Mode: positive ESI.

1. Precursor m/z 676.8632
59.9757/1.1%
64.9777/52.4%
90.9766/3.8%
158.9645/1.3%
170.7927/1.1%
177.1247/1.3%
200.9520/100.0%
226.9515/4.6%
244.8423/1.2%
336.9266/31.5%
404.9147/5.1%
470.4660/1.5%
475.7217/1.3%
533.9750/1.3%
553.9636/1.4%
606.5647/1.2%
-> Reads as inorganic or metal-containing ion. tR 712 s.

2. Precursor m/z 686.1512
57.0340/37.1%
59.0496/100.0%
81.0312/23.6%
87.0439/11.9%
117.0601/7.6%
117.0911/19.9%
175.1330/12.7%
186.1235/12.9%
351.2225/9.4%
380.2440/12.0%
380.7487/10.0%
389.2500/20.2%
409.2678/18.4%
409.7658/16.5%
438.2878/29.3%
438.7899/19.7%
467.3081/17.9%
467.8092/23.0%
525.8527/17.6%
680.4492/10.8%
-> Low-mass fragments fit 117.0911 C6H13O2+, 87.0439 C4H7O2+, 59.0496 C3H7O+. tR 704 s.

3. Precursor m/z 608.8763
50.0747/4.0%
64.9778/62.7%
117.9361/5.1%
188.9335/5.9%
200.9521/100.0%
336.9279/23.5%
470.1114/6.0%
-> Reads as inorganic or metal-containing ion. tR 707 s.

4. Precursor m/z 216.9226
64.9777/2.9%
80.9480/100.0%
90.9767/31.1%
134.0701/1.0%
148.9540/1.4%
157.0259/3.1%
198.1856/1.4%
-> Reads as inorganic or metal-containing ion. tR 709 s.

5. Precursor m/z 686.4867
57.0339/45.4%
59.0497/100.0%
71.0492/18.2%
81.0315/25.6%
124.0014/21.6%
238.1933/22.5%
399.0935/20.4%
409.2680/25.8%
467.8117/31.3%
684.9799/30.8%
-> Low-mass fragments fit 71.0492 C4H7O+, 57.0339 C3H5O+. tR 705 s.

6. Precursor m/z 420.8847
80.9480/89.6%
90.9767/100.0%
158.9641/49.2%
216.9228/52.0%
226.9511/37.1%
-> Reads as inorganic or metal-containing ion. tR 710 s.

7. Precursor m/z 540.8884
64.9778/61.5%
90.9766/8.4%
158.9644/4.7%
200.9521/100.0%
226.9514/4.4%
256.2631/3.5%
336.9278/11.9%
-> Reads as inorganic or metal-containing ion. tR 707 s.

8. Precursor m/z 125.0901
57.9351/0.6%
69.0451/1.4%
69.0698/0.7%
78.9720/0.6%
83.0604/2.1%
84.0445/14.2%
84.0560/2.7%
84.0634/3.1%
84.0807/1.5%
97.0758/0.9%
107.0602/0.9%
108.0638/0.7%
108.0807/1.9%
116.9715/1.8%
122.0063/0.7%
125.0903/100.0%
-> Reads as inorganic or metal-containing ion. A better scan would help confirm this. tR 707 s.

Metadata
Source given for the study: environmental samples
MS platform: Q Exactive
Method: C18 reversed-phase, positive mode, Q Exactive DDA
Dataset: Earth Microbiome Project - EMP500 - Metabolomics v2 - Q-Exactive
